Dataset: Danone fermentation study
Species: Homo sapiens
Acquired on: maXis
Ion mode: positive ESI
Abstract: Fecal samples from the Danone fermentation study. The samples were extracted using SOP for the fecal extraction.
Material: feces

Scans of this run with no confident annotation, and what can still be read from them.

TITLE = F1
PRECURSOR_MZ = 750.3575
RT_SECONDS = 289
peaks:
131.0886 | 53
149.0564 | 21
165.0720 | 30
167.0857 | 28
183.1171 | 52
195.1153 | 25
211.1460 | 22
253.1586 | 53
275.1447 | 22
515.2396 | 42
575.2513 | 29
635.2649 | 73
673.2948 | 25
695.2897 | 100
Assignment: Best ion formula, uncertain: C34H56NO17+. This ion alone may not settle the call.

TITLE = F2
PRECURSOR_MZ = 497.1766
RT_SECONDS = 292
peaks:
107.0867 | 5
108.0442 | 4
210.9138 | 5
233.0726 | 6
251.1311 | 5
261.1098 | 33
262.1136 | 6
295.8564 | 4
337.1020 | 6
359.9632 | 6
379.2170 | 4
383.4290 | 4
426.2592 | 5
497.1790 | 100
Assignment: Best ion formula, uncertain: C25H30NaO9+. A better scan would help confirm this.

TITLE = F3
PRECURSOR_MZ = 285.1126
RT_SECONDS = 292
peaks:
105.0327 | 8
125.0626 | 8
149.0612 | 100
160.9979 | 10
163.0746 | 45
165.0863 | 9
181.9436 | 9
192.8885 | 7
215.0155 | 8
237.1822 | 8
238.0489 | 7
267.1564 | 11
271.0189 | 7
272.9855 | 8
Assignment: Best ion formula, uncertain: C17H17O4+. Some main peaks are unassigned, so the spectrum may be mixed.

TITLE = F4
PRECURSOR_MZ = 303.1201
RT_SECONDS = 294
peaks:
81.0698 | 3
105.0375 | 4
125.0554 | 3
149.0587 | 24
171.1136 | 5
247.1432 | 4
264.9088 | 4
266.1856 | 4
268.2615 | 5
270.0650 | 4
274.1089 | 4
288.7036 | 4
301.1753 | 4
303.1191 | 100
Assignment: Ion formula C15H20NaO5+; adduct and structure open.

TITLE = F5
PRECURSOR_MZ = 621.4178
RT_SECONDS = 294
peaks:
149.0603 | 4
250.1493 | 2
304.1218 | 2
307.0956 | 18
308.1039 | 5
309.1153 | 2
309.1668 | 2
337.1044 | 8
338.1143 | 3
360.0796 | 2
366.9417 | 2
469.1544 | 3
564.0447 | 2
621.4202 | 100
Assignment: Ion formula C30H62NaO11+; adduct and structure open. This ion alone may not settle the call.

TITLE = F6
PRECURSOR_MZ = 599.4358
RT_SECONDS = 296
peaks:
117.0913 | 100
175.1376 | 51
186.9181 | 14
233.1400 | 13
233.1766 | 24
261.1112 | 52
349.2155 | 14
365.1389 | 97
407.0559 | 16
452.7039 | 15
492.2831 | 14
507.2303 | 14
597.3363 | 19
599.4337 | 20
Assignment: Best ion formula, uncertain: C30H63O11+. Some main peaks are unassigned, so the spectrum may be mixed.

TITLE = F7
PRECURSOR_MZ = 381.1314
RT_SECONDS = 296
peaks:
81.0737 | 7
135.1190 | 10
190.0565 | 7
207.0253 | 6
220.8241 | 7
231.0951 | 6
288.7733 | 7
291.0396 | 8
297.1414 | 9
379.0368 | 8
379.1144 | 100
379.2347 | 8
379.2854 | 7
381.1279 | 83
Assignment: Best ion formula, uncertain: C20H22NaO6+. A better scan would help confirm this.

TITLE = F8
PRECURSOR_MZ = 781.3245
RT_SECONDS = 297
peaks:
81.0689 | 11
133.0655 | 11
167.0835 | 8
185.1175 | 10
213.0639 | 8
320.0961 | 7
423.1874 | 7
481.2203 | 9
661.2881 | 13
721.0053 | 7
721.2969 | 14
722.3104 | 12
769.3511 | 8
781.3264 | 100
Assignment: Best ion formula, uncertain: C36H54NaO17+. A better scan would help confirm this.

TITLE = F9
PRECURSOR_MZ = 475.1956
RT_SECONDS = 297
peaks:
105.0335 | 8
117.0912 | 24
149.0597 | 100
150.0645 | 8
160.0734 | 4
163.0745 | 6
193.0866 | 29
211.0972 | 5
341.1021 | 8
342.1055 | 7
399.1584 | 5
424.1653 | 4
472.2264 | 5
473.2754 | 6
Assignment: Best ion formula, uncertain: C25H31O9+. (p = 0.60).
Fragment ions: 105.0335 C7H5O+ | 117.0912 C6H13O2+ | 149.0597 C9H9O2+ | 163.0745 C10H11O2+ | 193.0866 C11H13O3+ | 211.0972 C11H15O4+ | 341.1021 C19H17O6+

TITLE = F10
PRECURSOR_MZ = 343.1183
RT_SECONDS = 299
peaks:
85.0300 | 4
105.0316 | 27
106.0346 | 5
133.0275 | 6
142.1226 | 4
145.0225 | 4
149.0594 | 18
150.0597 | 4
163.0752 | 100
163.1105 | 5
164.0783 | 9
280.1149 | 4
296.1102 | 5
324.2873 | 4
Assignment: Best ion formula, uncertain: C19H19O6+. (p = 0.60).
Fragment ions: 133.0275 C8H5O2+ | 149.0594 C9H9O2+ | 163.0752 C10H11O2+

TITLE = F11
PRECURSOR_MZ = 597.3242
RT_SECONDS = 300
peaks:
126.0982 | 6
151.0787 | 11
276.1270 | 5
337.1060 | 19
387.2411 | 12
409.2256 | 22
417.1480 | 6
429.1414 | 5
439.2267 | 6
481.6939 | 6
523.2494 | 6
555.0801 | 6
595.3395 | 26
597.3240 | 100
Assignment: Ion formula C29H50NaO11+; adduct and structure open. A better scan would help confirm this.

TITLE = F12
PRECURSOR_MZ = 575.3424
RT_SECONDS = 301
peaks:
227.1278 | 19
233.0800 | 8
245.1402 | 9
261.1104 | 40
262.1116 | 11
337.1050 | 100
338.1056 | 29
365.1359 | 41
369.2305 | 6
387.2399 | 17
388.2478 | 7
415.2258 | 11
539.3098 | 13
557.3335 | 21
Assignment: Best ion formula, uncertain: C29H51O11+. Some main peaks are unassigned, so the spectrum may be mixed.

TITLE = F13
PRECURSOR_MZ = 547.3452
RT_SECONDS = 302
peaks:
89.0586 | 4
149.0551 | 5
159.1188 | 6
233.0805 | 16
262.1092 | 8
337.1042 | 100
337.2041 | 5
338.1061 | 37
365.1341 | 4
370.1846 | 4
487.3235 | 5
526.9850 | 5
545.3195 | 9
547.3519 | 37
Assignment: Best ion formula, uncertain: C28H51O10+. A better scan would help confirm this. Some main peaks are unassigned, so the spectrum may be mixed.

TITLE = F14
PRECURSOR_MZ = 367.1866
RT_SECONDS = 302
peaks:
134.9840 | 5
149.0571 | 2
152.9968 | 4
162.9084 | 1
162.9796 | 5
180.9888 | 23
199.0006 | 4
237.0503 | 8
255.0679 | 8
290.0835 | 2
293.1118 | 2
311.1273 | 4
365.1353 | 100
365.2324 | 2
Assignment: Best ion formula, uncertain: C16H32O7P+. A better scan would help confirm this. Some main peaks are unassigned, so the spectrum may be mixed.

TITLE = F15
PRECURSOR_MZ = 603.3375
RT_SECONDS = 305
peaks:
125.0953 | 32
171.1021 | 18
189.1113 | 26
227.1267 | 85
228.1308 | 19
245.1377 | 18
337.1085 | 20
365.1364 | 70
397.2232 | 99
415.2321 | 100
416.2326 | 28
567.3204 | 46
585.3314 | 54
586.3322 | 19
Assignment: Best ion formula, uncertain: C30H51O12+.
Fragment ions: 125.0953 C8H13O+ | 171.1021 C9H15O3+ | 189.1113 C9H17O4+ | 227.1267 C12H19O4+ | 245.1377 C12H21O5+ | 397.2232 C21H33O7+ | 415.2321 C21H35O8+

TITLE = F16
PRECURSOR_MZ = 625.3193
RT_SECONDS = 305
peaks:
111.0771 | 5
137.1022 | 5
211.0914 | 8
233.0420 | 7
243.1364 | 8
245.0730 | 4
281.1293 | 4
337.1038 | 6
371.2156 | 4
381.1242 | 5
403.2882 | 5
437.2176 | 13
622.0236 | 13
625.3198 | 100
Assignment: Best ion formula, uncertain: C30H50NaO12+. A better scan would help confirm this.

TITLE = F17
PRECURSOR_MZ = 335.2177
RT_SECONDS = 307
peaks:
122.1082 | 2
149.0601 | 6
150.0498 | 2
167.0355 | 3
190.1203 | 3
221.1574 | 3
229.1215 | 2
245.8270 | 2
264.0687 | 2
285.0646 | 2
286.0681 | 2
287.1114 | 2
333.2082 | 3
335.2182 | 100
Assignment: Ion formula C18H32NaO4+; adduct and structure open. A better scan would help confirm this.

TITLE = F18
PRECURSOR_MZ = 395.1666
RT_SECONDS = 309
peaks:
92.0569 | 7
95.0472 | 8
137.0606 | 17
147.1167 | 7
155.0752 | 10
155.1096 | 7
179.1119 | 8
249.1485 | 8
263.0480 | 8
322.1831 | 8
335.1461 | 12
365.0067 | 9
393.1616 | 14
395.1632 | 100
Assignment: Losses from the precursor: C2H4O2 to 335.1461. Small ions: 147.1167 C11H15+.

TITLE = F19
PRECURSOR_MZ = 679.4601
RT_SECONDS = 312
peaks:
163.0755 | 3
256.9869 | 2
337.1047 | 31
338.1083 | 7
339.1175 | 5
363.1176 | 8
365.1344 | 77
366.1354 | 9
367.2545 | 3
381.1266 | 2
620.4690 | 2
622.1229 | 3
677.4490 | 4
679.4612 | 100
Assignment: Best ion formula, uncertain: C33H68NaO12+. This ion alone may not settle the call.

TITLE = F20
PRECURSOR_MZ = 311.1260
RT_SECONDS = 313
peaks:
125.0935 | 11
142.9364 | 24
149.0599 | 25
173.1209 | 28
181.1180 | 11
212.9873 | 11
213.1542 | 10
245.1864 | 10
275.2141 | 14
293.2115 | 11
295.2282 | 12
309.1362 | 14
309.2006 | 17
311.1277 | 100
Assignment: Unknown.

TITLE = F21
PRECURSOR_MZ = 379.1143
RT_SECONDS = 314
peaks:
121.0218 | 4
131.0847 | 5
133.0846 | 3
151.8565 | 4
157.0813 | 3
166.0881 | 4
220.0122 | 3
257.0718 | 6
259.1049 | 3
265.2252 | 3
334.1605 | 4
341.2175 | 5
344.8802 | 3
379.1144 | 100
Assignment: Best ion formula, uncertain: C20H20NaO6+. A better scan would help confirm this.

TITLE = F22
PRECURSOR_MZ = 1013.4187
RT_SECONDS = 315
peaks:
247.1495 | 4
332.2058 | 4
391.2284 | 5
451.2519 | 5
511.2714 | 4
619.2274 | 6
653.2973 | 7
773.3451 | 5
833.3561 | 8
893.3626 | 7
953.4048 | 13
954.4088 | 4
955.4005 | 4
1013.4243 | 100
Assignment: Best ion formula, uncertain: C46H70NaO23+. A better scan would help confirm this. (p = 0.81).
Fragment ions: 619.2274 C20H43O21+ | 773.3451 C33H57O20+ | 833.3561 C40H58NaO17+ | 953.4048 C46H65O21+ | 1013.4243 C46H70NaO23+ (precursor)

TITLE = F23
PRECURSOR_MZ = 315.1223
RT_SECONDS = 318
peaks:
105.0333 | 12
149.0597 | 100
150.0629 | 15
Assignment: Tentatively Diethylene glycol dibenzoate, O=C(OCCOCCOC(=O)c1ccccc1)c1ccccc1 (C18H18O5, [M+H]+). (p = 0.62).
Chance of each structure for C18H18O5 [M+H]+: Diethylene glycol dibenzoate, O=C(OCCOCCOC(=O)c1ccccc1)c1ccccc1, p=0.62 | not listed, p=0.38
Fragment ions: 105.0333 C7H5O+ | 149.0597 C9H9O2+

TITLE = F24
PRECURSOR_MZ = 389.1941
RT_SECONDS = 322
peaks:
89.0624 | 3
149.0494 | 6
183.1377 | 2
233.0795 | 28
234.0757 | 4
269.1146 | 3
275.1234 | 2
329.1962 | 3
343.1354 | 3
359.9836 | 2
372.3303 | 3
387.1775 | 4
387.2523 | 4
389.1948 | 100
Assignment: Best ion formula, uncertain: C20H30NaO6+. A better scan would help confirm this. (p = 0.80).
Fragment ions: 183.1377 C11H19O2+ | 269.1146 C15H18NaO3+ | 275.1234 C14H20NaO4+ | 329.1962 C17H29O6+ | 389.1948 C20H30NaO6+ (precursor)

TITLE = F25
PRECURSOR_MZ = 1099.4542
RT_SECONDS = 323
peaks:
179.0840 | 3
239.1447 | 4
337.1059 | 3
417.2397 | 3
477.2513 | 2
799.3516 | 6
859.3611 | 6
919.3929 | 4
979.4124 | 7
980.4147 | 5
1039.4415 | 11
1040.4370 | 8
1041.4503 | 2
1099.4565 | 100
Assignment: Losses from the precursor: C6H12O6 to 919.3929.

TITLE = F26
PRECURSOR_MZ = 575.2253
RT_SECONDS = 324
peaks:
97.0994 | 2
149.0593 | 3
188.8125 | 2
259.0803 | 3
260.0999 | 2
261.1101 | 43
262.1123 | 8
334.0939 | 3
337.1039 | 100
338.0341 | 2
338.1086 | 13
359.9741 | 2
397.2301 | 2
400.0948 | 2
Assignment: Best ion formula, uncertain: C31H36NaO9+. (p = 0.60).
Fragment ions: 261.1101 C13H18NaO4+ | 337.1039 C18H18NaO5+

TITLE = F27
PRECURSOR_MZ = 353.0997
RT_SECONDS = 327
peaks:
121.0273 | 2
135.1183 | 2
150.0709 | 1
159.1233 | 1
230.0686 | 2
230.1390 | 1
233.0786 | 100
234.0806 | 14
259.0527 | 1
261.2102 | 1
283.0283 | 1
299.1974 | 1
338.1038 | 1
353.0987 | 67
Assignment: Ion C18H18NaO6+, likely [M+Na]+ of C18H18O6; structure open. (p = 0.76).
Chance of each structure for C18H18O6 [M+Na]+: O=C(OCCOCCOC(=O)c1ccccc1O)c1ccccc1 (in silico), p=0.19 | not listed, p=0.81
Fragment ions: 233.0786 C11H14NaO4+ | 353.0987 C18H18NaO6+ (precursor)

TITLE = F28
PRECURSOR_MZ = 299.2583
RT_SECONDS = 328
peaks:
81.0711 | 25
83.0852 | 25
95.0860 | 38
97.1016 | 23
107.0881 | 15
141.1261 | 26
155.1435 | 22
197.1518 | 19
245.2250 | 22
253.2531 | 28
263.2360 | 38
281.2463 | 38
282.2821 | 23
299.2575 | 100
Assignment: Ion formula C18H35O3+; adduct and structure open.

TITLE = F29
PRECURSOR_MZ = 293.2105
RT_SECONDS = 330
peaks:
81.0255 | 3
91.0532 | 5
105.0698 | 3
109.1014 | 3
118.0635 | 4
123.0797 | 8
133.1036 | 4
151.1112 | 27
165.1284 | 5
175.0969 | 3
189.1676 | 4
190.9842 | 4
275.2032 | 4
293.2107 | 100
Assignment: Ion formula C18H29O3+; adduct and structure open.
